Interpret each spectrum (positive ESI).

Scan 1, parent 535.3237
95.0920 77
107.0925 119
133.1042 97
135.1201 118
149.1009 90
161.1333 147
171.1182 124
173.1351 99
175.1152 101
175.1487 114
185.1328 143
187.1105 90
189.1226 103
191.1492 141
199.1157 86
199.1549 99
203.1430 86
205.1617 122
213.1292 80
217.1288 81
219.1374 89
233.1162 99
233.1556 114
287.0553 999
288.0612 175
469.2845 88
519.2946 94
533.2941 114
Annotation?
By mass alone: 171.1182 C13H15+, 161.1333 C12H17+. No confident formula. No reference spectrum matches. Elutes at 247 s.

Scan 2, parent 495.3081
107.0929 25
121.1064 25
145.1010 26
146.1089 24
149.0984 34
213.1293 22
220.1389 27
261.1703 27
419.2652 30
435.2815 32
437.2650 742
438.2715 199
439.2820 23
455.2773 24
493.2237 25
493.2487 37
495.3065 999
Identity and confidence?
Best ion formula, uncertain: C29H44NaO5+. This ion alone may not settle the call. Elutes at 286 s.

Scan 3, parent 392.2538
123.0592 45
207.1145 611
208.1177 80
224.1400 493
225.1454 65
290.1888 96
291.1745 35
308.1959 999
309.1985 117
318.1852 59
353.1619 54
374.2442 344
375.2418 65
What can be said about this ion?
Ion C21H34N3O4+, likely [M+H]+ of C21H33N3O4; structure open. Class: Benzene and substituted derivatives. Confidence 0.93. Elutes at 343 s.
Possible structures for C21H33N3O4 [M+H]+ (probability): 0.04 CC(C)(C)C(=O)Nc1cc(NC(=O)C(C)(C)C)c(O)c(NC(=O)C(C)(C)C)c1 (in silico); 0.04 CC(C)CC(=O)Nc1cc(NC(=O)CC(C)C)c(O)c(NC(=O)CC(C)C)c1 (in silico); 0.03 CCCCC(=O)Nc1cc(NC(=O)CCCC)c(O)c(NC(=O)CCCC)c1 (in silico); 0.89 not listed
Assigned peaks: 207.1145 C11H15N2O2+; 224.1400 C11H18N3O2+; 290.1888 C16H24N3O2+; 374.2442 C21H32N3O3+ (H2O lost)

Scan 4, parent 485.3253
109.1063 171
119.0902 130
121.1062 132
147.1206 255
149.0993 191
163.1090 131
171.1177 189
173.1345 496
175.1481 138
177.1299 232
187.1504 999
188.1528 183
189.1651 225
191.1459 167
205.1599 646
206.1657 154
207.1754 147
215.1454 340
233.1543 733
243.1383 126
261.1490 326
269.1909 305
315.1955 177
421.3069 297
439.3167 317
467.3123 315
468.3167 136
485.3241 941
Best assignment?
By mass alone: 173.1345 C13H17+, 171.1177 C13H15+. No confident formula. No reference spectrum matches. Elutes at 315 s.

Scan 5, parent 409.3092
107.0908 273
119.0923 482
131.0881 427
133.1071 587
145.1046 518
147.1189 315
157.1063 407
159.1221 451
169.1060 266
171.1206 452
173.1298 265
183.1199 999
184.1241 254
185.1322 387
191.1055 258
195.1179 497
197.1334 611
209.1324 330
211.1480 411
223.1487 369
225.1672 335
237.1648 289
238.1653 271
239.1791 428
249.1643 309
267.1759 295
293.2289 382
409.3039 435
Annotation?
Best ion formula, uncertain: C28H41O2+. Much of the strong signal is not assigned to this ion. Elutes at 399 s.

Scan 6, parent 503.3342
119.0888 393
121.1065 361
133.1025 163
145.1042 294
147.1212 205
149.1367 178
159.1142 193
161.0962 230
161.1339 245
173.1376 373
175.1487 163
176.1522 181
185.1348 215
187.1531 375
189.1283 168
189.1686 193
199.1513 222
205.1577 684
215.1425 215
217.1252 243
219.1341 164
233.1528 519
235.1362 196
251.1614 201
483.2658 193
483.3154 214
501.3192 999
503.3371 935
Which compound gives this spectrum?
By mass alone: 161.1339 C12H17+, 133.1025 C10H13+. No confident formula. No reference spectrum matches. Elutes at 256 s.

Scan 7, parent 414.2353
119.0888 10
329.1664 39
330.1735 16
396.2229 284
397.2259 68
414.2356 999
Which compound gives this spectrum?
The ion is C21H33N3NaO4+. This ion alone may not settle the call. Elutes at 343 s.

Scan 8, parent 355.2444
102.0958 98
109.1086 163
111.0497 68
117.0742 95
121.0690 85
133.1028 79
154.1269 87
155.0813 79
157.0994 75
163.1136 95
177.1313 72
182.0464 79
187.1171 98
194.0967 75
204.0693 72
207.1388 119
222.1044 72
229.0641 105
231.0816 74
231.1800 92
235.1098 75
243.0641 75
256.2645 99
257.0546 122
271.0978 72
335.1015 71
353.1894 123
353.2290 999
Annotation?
By mass alone: 163.1136 C11H15O+, 133.1028 C10H13+. No confident formula. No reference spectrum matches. Elutes at 262 s.

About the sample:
Organism: Trachymyrmex septentrionalis
Mass spectrometer: impact
Study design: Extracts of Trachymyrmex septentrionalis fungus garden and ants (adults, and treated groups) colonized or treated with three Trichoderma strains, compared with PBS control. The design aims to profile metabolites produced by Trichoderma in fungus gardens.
Run details: extract: dichloromethane-methanol 2:1; treatment: Trichoderma sp. JKS1921
Study: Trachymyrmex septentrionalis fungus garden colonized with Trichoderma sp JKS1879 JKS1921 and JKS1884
